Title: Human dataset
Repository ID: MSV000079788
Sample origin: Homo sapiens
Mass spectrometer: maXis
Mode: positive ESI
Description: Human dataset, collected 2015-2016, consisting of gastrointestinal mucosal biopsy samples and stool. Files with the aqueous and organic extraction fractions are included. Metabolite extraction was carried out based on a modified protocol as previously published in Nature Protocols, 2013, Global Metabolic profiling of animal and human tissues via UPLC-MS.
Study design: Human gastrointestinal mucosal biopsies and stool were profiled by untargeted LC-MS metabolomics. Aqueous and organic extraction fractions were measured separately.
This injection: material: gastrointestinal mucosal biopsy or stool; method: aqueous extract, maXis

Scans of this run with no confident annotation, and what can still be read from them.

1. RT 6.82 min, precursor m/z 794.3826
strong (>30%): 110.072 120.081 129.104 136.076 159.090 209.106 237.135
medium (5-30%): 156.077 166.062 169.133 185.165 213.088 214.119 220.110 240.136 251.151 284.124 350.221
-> Low-mass fragments fit 136.076 C8H10NO+, 120.081 C8H10N+. No formula scored well. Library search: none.

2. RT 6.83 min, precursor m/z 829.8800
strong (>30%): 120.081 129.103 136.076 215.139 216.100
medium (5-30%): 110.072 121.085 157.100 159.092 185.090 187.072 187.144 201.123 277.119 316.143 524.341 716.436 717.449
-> Low-mass fragments fit 157.100 C12H13+, 136.076 C8H10NO+, 120.081 C8H10N+. No formula scored well. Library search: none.

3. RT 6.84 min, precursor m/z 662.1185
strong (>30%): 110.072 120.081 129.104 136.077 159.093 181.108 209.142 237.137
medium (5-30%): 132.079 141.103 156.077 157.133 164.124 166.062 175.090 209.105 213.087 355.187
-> Low-mass fragments fit 141.103 C7H13N2O+, 120.081 C8H10N+. No formula scored well. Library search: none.

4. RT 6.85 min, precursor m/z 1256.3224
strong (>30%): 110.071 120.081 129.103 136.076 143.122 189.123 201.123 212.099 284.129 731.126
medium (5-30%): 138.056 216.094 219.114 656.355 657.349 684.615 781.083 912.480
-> Low-mass fragments fit 136.076 C8H10NO+, 120.081 C8H10N+. No formula scored well. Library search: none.

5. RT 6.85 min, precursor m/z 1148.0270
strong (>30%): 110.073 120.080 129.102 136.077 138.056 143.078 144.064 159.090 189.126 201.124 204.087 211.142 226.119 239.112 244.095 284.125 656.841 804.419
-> Low-mass fragments fit 138.056 C7H8NO2+, 120.080 C8H10N+. No formula scored well. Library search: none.

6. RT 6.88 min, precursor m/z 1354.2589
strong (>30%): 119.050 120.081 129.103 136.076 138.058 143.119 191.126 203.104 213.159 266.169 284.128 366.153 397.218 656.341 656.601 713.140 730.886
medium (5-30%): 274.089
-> Low-mass fragments fit 120.081 C8H10N+. No formula scored well. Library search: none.

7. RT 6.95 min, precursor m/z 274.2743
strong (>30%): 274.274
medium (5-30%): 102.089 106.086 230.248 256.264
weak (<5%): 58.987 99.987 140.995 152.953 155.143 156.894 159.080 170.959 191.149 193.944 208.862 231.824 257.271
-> Best ion formula, uncertain: C16H36NO2+.

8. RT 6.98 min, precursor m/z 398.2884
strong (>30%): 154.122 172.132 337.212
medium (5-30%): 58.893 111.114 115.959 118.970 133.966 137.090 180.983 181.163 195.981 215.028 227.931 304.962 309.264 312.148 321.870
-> Best ion formula, uncertain: C22H40NO5+. Some main peaks are unassigned, so the spectrum may be mixed.

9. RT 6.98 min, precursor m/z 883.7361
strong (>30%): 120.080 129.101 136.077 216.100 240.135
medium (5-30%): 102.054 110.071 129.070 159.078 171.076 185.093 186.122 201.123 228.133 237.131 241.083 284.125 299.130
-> Low-mass fragments fit 129.070 C10H9+, 102.054 C4H8NO2+. No formula scored well. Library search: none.

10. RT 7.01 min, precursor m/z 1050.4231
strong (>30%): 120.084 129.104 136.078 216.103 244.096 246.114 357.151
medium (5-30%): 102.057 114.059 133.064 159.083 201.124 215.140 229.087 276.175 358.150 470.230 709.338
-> No formula scored well. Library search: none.

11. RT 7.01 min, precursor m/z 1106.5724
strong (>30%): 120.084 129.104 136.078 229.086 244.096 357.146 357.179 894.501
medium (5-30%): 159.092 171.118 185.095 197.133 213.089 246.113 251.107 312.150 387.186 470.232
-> No formula scored well. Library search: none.

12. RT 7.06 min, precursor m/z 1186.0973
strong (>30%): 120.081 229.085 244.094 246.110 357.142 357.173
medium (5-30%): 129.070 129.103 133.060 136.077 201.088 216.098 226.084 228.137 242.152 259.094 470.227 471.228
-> Low-mass fragments fit 129.070 C10H9+, 120.081 C8H10N+. No formula scored well. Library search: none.

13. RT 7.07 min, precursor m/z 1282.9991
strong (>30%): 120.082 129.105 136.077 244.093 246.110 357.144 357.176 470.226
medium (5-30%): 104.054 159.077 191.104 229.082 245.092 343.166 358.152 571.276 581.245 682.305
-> Low-mass fragments fit 120.082 C8H10N+. No formula scored well. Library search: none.

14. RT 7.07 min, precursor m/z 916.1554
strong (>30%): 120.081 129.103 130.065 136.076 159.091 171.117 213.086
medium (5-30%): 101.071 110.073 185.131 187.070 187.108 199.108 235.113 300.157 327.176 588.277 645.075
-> Low-mass fragments fit 171.117 C13H15+, 130.065 C9H8N+, 120.081 C8H10N+, 101.071 C4H9N2O+. No formula scored well. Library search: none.

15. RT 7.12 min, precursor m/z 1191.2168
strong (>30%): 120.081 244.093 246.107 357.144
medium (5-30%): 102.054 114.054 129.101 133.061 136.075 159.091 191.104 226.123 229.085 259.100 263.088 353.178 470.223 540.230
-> Low-mass fragments fit 120.081 C8H10N+, 114.054 C5H8NO2+, 102.054 C4H8NO2+. No formula scored well. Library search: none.

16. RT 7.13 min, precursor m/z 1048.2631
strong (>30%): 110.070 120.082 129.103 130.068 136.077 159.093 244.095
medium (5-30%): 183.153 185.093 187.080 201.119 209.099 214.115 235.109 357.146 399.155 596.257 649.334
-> No formula scored well. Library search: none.

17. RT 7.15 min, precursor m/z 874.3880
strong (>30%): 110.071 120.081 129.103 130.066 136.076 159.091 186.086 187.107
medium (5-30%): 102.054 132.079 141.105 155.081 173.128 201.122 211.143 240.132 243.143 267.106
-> Low-mass fragments fit 136.076 C8H10NO+, 120.081 C8H10N+, 102.054 C4H8NO2+. No formula scored well. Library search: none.

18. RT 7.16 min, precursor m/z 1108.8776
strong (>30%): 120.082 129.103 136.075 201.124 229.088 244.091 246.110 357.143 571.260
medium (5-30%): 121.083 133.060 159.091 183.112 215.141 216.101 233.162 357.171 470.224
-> No formula scored well. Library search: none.

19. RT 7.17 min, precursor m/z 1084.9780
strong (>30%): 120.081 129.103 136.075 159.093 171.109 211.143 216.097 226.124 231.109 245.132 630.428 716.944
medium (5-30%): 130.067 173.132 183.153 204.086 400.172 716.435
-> Low-mass fragments fit 173.132 C13H17+, 120.081 C8H10N+. No formula scored well. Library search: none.

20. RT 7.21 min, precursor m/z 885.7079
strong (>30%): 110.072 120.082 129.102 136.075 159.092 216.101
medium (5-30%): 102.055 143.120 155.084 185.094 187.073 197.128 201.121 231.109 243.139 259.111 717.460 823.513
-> Low-mass fragments fit 120.082 C8H10N+, 102.055 C4H8NO2+. No formula scored well. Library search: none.

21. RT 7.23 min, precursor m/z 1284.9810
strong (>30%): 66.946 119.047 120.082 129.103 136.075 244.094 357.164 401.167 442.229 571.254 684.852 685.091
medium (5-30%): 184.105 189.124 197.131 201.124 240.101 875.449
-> Low-mass fragments fit 120.082 C8H10N+. No formula scored well. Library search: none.

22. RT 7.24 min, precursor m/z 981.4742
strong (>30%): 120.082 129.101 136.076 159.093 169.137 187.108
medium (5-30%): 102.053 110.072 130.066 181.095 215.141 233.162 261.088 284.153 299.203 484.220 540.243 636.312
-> No formula scored well. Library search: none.

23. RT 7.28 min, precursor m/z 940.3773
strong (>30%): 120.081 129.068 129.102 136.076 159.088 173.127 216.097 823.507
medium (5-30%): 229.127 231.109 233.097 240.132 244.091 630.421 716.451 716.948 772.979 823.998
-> Low-mass fragments fit 136.076 C8H10NO+, 120.081 C8H10N+. No formula scored well. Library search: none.

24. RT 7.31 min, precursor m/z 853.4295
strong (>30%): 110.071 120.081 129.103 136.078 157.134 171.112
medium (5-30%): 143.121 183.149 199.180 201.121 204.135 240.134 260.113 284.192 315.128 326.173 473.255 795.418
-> Low-mass fragments fit 120.081 C8H10N+. No formula scored well. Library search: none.

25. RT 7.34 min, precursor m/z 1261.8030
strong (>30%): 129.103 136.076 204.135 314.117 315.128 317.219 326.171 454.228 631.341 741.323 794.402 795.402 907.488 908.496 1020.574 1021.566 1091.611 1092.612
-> Low-mass fragments fit 136.076 C8H10NO+. No formula scored well. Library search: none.
